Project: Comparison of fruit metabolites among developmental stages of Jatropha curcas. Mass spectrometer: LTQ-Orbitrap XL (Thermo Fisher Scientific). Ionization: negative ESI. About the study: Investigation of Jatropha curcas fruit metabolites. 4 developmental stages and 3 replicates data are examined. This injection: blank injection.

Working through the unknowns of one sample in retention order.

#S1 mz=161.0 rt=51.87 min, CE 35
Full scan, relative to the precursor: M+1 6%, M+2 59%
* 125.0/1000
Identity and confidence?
Ion formula probably C6H3Cl2O-. May be an in-source fragment.

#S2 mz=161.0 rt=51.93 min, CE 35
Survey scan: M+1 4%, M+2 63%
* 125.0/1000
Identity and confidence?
Ion formula probably C6H3Cl2O-. May be an in-source fragment.

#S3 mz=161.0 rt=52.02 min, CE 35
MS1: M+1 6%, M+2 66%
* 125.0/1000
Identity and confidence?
Composition C6H3Cl2O-; not identified further. May be an in-source fragment.

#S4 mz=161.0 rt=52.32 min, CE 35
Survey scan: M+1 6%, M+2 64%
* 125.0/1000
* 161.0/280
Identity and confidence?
Composition C6H3Cl2O-; not identified further. May be an in-source fragment.

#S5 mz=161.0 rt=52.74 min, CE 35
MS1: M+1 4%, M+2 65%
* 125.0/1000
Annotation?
Composition C6H3Cl2O-; not identified further. May be an in-source fragment.

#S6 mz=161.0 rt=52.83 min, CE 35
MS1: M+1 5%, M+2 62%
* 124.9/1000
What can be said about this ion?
Composition C6H3Cl2O-; not identified further. May be an in-source fragment.

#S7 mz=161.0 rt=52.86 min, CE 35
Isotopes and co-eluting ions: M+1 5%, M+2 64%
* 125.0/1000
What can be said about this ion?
Ion formula probably C6H3Cl2O-. May be an in-source fragment.

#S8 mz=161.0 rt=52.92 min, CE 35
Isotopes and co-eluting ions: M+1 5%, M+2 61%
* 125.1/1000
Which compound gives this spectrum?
Composition C6H3Cl2O-; not identified further. May be an in-source fragment.

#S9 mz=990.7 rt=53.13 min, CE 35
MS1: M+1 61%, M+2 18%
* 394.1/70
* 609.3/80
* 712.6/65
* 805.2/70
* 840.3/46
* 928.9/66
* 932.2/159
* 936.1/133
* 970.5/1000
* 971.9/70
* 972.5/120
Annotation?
Ion formula probably C56H97NO11P-.

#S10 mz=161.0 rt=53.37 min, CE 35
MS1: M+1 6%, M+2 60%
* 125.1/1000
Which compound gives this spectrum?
Composition C6H3Cl2O-; not identified further. May be an in-source fragment.

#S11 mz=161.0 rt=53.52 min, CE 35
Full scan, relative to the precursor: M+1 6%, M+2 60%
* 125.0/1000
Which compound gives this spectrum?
Ion formula probably C6H3Cl2O-. May be an in-source fragment.

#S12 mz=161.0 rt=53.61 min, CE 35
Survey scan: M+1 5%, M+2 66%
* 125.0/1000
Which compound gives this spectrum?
Composition C6H3Cl2O-; not identified further. May be an in-source fragment.

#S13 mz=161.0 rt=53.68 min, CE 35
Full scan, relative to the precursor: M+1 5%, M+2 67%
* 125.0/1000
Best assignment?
Ion formula probably C6H3Cl2O-. This scan alone may not settle the call.

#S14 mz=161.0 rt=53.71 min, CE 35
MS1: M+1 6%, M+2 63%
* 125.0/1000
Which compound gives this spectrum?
Ion formula probably C6H3Cl2O-. This scan alone may not settle the call.

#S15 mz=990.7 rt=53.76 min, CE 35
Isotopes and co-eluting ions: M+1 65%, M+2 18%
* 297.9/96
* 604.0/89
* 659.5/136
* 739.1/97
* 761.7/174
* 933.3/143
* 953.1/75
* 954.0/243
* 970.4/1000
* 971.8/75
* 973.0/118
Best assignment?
Ion formula probably C56H97NO11P-. This scan alone may not settle the call.

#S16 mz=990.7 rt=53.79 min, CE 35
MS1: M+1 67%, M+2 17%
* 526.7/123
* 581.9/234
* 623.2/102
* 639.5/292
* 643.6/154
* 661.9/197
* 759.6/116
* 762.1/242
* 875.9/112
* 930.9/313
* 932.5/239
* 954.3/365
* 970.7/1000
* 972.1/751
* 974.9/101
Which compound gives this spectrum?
Ion formula probably C56H97NO11P-. This scan alone may not settle the call.
